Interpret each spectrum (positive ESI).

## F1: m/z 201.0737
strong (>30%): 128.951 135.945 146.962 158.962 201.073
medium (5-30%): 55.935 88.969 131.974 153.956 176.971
Likely inorganic or metal-containing ion. (p = 0.80). Observed at 2.9 min.

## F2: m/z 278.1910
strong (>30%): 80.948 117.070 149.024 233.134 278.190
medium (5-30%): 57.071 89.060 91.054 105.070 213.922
Ion formula C20H24N+; adduct and structure open. Observed at 2.9 min.

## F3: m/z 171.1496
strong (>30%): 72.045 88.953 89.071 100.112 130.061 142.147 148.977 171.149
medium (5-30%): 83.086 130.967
Ion C9H19N2O+, likely [M+H]+ of C9H18N2O; structure open. Observed at 3.0 min.

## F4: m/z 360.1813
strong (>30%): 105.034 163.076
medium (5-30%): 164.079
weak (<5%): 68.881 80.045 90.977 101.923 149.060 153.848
[M+NH4]+ of C20H22O5; best candidate, uncertain: Di(propylene glycol) dibenzoate, CC(COCC(C)OC(=O)c1ccccc1)OC(=O)c1ccccc1. (p = 0.62). Observed at 2.9 min.
Possible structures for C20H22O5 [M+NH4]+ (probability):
  0.62 Di(propylene glycol) dibenzoate, CC(COCC(C)OC(=O)c1ccccc1)OC(=O)c1ccccc1
  0.14 2-(2-benzoyloxypropoxy)propyl benzoate, CC(COC(=O)c1ccccc1)OCC(C)OC(=O)c1ccccc1
  0.06 2-(1-benzoyloxypropan-2-yloxy)propyl benzoate, CC(COC(=O)c1ccccc1)OC(C)COC(=O)c1ccccc1
  0.04 3-(3-benzoyloxypropoxy)propyl benzoate, O=C(OCCCOCCCOC(=O)c1ccccc1)c1ccccc1
  0.14 not listed
Fragment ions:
  105.034 C7H5O+
  149.060 C9H9O2+
  163.076 C10H11O2+

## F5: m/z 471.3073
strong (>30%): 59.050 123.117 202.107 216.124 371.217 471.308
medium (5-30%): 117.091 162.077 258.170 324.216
Best ion formula, uncertain: C24H43N2O7+. This scan alone may not settle the call. (p = 0.76). Observed at 2.9 min.
Fragment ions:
  59.050 C3H7O+
  117.091 C6H13O2+
  123.117 C9H15+
  162.077 C6H12NO4+
  202.107 C9H16NO4+
  216.124 C10H18NO4+
  258.170 C13H24NO4+
  324.216 C18H30NO4+
  371.217 C18H31N2O6+
  471.308 C24H43N2O7+ precursor

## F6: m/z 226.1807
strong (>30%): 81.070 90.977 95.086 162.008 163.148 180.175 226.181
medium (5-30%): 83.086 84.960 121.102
Best ion formula, uncertain: C13H24NO2+. (p = 0.88). Observed at 2.9 min.
Fragment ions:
  81.070 C6H9+
  83.086 C6H11+
  95.086 C7H11+
  121.102 C9H13+
  163.148 C12H19+ (CH5NO2 lost)
  180.175 C12H22N+ (CH2O2 lost)
  226.181 C13H24NO2+ precursor

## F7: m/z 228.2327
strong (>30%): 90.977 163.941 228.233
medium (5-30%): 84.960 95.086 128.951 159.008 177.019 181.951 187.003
Best ion formula, uncertain: C14H30NO+. This ion alone may not settle the call. Some main peaks are unassigned, so the spectrum may be mixed. Observed at 3.0 min.

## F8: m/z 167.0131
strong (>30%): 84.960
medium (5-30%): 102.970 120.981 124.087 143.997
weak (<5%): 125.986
Reads as calcium adduct ion (CaC5H7N2O2+). (p = 0.89). Observed at 2.9 min.

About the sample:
Acquired on: Q Exactive
Run type: blank
Method: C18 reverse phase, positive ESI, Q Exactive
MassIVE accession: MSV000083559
